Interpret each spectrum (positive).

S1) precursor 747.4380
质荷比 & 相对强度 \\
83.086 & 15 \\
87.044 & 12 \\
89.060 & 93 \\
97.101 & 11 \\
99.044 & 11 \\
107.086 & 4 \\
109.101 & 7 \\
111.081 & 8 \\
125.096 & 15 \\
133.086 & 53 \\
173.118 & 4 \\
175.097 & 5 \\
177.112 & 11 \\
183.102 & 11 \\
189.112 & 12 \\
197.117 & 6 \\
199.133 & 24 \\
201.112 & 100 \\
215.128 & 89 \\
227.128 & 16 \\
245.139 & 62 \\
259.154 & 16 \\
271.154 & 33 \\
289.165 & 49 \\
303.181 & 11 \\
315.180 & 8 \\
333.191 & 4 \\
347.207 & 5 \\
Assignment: Tentative composition C34H67O17+. Eluted at 6.5 min.
Candidates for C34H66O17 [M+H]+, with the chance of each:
- O=C(O)CCCCCCC(=O)OCCOCCOCCOCCOCCOCCOCCOCCOCCOCCOCCOCCOCCO (in silico), p=13%
- not listed, p=87%
Annotated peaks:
- m/z 347.207 C17H31O7+
- m/z 333.191 C16H29O7+
- m/z 315.180 C16H27O6+
- m/z 303.181 C15H27O6+
- m/z 289.165 C14H25O6+
- m/z 271.154 C14H23O5+
- m/z 259.154 C13H23O5+
- m/z 245.139 C12H21O5+
- m/z 227.128 C12H19O4+
- m/z 215.128 C11H19O4+
- m/z 201.112 C10H17O4+
- m/z 199.133 C11H19O3+
- m/z 197.117 C11H17O3+
- m/z 189.112 C9H17O4+
- m/z 183.102 C10H15O3+
- m/z 175.097 C8H15O4+
- m/z 125.096 C8H13O+
- m/z 111.081 C7H11O+
- m/z 109.101 C8H13+
- m/z 107.086 C8H11+
- m/z 99.044 C5H7O2+
- m/z 97.101 C7H13+
- m/z 89.060 C4H9O2+
- m/z 87.044 C4H7O2+
- m/z 83.086 C6H11+

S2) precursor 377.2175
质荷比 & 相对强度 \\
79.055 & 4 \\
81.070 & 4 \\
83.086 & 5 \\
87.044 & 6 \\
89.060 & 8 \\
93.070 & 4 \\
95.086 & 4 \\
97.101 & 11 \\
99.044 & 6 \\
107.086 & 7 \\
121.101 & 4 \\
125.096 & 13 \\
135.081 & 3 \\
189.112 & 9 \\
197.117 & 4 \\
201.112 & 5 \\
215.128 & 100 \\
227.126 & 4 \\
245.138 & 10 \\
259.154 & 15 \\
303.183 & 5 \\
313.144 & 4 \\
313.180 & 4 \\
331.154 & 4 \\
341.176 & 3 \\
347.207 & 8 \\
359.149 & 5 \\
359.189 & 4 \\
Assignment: Tentative composition C18H33O8+. This ion alone may not settle the call. Eluted at 6.5 min.
Annotated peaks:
- m/z 347.207 C17H31O7+
- m/z 259.154 C13H23O5+
- m/z 245.138 C12H21O5+
- m/z 215.128 C11H19O4+
- m/z 201.112 C10H17O4+
- m/z 197.117 C11H17O3+
- m/z 189.112 C9H17O4+
- m/z 125.096 C8H13O+
- m/z 107.086 C8H11+
- m/z 99.044 C5H7O2+
- m/z 97.101 C7H13+
- m/z 93.070 C7H9+
- m/z 89.060 C4H9O2+
- m/z 87.044 C4H7O2+
- m/z 83.086 C6H11+

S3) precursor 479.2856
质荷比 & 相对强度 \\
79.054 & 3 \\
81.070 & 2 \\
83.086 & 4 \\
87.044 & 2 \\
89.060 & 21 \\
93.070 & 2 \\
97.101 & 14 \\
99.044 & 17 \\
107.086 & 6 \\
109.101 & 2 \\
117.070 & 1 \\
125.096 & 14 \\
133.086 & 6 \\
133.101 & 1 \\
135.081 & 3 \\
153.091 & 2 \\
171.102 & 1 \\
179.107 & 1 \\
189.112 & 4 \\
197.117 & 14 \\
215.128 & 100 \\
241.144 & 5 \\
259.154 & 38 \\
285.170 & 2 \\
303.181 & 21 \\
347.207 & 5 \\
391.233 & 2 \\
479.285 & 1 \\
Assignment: Likely formula C23H42O10 ([M+H]+, ion C23H43O10+). Eluted at 6.6 min.
Candidates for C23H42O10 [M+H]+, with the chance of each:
- O=C1CCCCCCCC(=O)OCCOCCOCCOCCOCCOCCOCCO1 (in silico), p=22%
- not listed, p=78%
Annotated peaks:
- m/z 479.285 C23H43O10+ precursor
- m/z 347.207 C17H31O7+
- m/z 303.181 C15H27O6+
- m/z 259.154 C13H23O5+
- m/z 241.144 C13H21O4+
- m/z 215.128 C11H19O4+
- m/z 197.117 C11H17O3+
- m/z 125.096 C8H13O+
- m/z 107.086 C8H11+
- m/z 99.044 C5H7O2+
- m/z 97.101 C7H13+
- m/z 89.060 C4H9O2+
- m/z 83.086 C6H11+

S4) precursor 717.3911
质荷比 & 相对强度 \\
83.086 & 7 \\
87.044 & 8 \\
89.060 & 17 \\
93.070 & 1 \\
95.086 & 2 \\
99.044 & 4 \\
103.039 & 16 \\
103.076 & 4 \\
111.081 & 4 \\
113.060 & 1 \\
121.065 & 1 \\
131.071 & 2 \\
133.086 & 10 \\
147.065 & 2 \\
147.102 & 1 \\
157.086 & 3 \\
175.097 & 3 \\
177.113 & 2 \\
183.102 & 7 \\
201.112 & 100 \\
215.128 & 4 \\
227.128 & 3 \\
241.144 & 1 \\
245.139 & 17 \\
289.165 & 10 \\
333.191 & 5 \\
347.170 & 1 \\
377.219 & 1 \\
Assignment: Formula candidates: C32H61O17+ (100% of fragment height). Top candidate: [M+H]+ of C32H60O17. Assuming C32H61O17+: fragment formulas: 333.191 C16H29O7+, 289.165 C14H25O6+, 245.139 C12H21O5+, 201.112 C10H17O4+, 183.102 C10H15O3+, 111.081 C7H11O+, 103.039 C4H7O3+, 89.060 C4H9O2+, 87.044 C4H7O2+, 83.086 C6H11+. Eluted at 6.6 min.

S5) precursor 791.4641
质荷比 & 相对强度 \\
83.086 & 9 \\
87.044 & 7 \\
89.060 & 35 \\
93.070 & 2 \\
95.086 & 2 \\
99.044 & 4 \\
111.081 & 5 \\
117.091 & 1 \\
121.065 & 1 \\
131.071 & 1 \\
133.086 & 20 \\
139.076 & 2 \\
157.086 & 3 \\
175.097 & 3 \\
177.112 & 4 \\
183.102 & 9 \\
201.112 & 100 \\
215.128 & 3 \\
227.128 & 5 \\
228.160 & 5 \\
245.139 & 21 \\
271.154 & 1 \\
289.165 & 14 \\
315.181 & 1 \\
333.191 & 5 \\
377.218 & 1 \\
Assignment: Tentative composition C36H71O18+. This ion alone may not settle the call. Eluted at 6.6 min.
Annotated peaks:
- m/z 333.191 C16H29O7+
- m/z 289.165 C14H25O6+
- m/z 245.139 C12H21O5+
- m/z 227.128 C12H19O4+
- m/z 201.112 C10H17O4+
- m/z 183.102 C10H15O3+
- m/z 111.081 C7H11O+
- m/z 99.044 C5H7O2+
- m/z 89.060 C4H9O2+
- m/z 87.044 C4H7O2+
- m/z 83.086 C6H11+

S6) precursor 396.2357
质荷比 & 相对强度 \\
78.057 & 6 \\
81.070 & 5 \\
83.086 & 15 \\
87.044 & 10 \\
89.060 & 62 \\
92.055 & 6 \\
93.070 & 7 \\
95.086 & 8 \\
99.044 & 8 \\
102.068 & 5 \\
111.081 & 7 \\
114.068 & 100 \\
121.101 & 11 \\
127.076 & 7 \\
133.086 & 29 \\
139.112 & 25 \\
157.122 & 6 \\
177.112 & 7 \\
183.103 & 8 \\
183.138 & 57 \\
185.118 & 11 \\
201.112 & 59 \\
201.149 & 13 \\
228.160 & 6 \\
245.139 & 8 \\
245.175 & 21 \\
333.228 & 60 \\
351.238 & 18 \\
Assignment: By mass alone: 157.122 C9H17O2+, 139.112 C9H15O+, 127.076 C7H11O2+, 121.101 C9H13+, 111.081 C7H11O+, 99.044 C5H7O2+, 95.086 C7H11+, 93.070 C7H9+, 89.060 C4H9O2+, 87.044 C4H7O2+, 83.086 C6H11+, 81.070 C6H9+. Possible markers: 89.060 (polyethylene glycol unit). Eluted at 6.6 min.

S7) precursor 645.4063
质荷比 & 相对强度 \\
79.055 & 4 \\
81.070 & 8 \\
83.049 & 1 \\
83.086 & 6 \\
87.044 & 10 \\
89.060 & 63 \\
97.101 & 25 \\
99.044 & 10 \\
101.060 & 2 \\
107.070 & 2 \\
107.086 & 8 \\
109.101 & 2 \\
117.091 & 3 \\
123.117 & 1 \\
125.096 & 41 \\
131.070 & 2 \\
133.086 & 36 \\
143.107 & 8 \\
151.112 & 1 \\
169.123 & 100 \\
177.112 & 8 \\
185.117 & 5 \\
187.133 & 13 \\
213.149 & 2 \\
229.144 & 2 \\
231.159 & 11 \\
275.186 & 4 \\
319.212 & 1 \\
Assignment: Tentative composition C30H61O14+. Eluted at 6.6 min.
Annotated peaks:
- m/z 275.186 C14H27O5+
- m/z 231.159 C12H23O4+
- m/z 187.133 C10H19O3+
- m/z 185.117 C10H17O3+
- m/z 169.123 C10H17O2+
- m/z 143.107 C8H15O2+
- m/z 125.096 C8H13O+
- m/z 107.086 C8H11+
- m/z 99.044 C5H7O2+
- m/z 97.101 C7H13+
- m/z 89.060 C4H9O2+
- m/z 87.044 C4H7O2+
- m/z 83.086 C6H11+
- m/z 81.070 C6H9+
- m/z 79.055 C6H7+

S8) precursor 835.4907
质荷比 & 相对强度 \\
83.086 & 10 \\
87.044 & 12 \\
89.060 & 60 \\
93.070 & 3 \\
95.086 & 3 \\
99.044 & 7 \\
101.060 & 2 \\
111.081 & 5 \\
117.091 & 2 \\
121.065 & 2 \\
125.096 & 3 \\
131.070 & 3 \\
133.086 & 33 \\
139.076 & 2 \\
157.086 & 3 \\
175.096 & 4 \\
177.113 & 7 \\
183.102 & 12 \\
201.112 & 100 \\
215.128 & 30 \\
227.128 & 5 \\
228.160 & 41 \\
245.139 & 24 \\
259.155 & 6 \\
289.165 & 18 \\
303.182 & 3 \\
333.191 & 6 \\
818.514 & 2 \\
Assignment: Tentative composition C38H75O19+. This ion alone may not settle the call. Eluted at 6.7 min.
Annotated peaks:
- m/z 333.191 C16H29O7+
- m/z 289.165 C14H25O6+
- m/z 259.155 C13H23O5+
- m/z 245.139 C12H21O5+
- m/z 227.128 C12H19O4+
- m/z 215.128 C11H19O4+
- m/z 201.112 C10H17O4+
- m/z 183.102 C10H15O3+
- m/z 175.096 C8H15O4+
- m/z 111.081 C7H11O+
- m/z 99.044 C5H7O2+
- m/z 89.060 C4H9O2+
- m/z 87.044 C4H7O2+
- m/z 83.086 C6H11+

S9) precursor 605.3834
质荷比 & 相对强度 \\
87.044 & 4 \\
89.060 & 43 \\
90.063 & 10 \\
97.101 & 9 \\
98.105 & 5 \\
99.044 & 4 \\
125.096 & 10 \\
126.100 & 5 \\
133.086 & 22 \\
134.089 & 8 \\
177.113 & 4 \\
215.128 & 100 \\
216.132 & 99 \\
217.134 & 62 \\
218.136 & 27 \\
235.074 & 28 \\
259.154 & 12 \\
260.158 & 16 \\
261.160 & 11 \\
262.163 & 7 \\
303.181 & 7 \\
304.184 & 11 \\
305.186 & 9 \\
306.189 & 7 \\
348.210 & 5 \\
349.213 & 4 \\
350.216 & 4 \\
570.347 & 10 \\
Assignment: Precursor loses H2O + NH3 to 570.347. By mass alone: 125.096 C8H13O+, 97.101 C7H13+, 89.060 C4H9O2+. Possible markers: 89.060 (polyethylene glycol unit). Eluted at 6.7 min.

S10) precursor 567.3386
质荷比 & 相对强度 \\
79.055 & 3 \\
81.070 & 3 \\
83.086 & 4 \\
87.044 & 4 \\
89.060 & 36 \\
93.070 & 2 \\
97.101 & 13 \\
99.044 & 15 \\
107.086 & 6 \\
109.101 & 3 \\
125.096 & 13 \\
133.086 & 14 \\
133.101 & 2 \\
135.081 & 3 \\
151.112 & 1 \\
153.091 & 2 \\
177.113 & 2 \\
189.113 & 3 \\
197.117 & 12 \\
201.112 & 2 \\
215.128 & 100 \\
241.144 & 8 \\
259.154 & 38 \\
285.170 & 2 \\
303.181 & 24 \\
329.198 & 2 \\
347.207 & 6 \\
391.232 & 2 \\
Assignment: Likely formula C27H50O12 ([M+H]+, ion C27H51O12+). Eluted at 6.7 min.
Annotated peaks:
- m/z 347.207 C17H31O7+
- m/z 303.181 C15H27O6+
- m/z 259.154 C13H23O5+
- m/z 241.144 C13H21O4+
- m/z 215.128 C11H19O4+
- m/z 197.117 C11H17O3+
- m/z 125.096 C8H13O+
- m/z 107.086 C8H11+
- m/z 99.044 C5H7O2+
- m/z 97.101 C7H13+
- m/z 89.060 C4H9O2+
- m/z 83.086 C6H11+

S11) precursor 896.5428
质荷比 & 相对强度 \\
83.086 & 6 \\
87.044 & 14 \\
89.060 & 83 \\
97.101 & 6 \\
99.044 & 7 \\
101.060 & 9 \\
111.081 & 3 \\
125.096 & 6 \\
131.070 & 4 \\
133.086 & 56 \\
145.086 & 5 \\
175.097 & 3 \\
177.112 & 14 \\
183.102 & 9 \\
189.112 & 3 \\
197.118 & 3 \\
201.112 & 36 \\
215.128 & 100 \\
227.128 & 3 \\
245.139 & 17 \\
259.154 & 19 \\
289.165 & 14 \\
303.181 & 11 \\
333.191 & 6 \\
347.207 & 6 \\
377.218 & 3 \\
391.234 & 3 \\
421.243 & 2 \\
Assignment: By mass alone: 145.086 C7H13O3+, 125.096 C8H13O+, 101.060 C5H9O2+, 99.044 C5H7O2+, 97.101 C7H13+, 89.060 C4H9O2+, 87.044 C4H7O2+, 83.086 C6H11+. Possible markers: 89.060 (polyethylene glycol unit). Eluted at 6.8 min.

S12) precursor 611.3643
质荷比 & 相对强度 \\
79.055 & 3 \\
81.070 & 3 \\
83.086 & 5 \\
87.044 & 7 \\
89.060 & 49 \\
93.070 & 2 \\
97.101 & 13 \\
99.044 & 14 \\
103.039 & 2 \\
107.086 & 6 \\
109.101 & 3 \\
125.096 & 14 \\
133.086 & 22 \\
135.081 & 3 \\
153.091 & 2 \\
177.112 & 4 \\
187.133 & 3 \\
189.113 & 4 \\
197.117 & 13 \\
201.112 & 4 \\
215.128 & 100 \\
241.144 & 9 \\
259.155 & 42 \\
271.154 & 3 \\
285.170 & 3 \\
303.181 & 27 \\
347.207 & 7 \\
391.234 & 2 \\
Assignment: Tentative composition C29H55O13+. Eluted at 6.8 min.
Annotated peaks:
- m/z 347.207 C17H31O7+
- m/z 303.181 C15H27O6+
- m/z 259.155 C13H23O5+
- m/z 241.144 C13H21O4+
- m/z 215.128 C11H19O4+
- m/z 201.112 C10H17O4+
- m/z 197.117 C11H17O3+
- m/z 125.096 C8H13O+
- m/z 107.086 C8H11+
- m/z 99.044 C5H7O2+
- m/z 97.101 C7H13+
- m/z 89.060 C4H9O2+
- m/z 87.044 C4H7O2+
- m/z 83.086 C6H11+

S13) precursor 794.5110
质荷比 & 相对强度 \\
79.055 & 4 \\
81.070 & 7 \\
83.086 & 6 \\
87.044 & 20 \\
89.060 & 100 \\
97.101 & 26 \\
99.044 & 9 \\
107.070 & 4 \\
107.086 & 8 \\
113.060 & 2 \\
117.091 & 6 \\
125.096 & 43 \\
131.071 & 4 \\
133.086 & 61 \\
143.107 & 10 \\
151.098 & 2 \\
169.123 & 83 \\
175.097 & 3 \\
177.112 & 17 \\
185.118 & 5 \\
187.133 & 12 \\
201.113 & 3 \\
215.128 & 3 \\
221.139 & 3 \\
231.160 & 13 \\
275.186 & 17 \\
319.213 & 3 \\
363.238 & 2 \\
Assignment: By mass alone: 169.123 C10H17O2+, 143.107 C8H15O2+, 125.096 C8H13O+, 117.091 C6H13O2+, 107.086 C8H11+, 99.044 C5H7O2+, 97.101 C7H13+, 89.060 C4H9O2+, 87.044 C4H7O2+, 83.086 C6H11+, 81.070 C6H9+. Possible markers: 89.060 (polyethylene glycol unit). Eluted at 6.9 min.

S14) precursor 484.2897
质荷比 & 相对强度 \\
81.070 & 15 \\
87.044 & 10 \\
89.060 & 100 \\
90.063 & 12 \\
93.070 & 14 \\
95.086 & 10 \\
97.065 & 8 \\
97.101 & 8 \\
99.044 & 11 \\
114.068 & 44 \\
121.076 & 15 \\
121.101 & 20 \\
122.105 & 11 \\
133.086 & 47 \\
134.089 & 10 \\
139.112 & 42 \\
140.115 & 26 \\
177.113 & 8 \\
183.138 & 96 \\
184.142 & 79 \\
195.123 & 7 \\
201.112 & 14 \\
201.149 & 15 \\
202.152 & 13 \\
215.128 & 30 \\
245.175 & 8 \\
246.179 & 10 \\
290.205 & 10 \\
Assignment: By mass alone: 139.112 C9H15O+, 121.101 C9H13+, 99.044 C5H7O2+, 97.101 C7H13+, 97.065 C6H9O+, 95.086 C7H11+, 93.070 C7H9+, 89.060 C4H9O2+, 87.044 C4H7O2+, 81.070 C6H9+. Possible markers: 89.060 (polyethylene glycol unit). Eluted at 6.9 min.

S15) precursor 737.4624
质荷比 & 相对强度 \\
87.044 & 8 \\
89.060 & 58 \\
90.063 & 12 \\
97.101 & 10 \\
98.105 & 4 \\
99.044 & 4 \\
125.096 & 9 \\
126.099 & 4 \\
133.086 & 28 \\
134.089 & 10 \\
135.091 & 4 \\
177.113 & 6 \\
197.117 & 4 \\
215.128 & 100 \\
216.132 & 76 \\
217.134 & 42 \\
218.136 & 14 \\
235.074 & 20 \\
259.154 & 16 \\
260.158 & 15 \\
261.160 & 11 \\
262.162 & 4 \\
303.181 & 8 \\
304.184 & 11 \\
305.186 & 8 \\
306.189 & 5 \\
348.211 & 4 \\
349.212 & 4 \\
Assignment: By mass alone: 125.096 C8H13O+, 97.101 C7H13+, 89.060 C4H9O2+, 87.044 C4H7O2+. Possible markers: 89.060 (polyethylene glycol unit). Eluted at 7.0 min.

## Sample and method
Source given for the study: environmental samples
Acquired on: Q Exactive
Material: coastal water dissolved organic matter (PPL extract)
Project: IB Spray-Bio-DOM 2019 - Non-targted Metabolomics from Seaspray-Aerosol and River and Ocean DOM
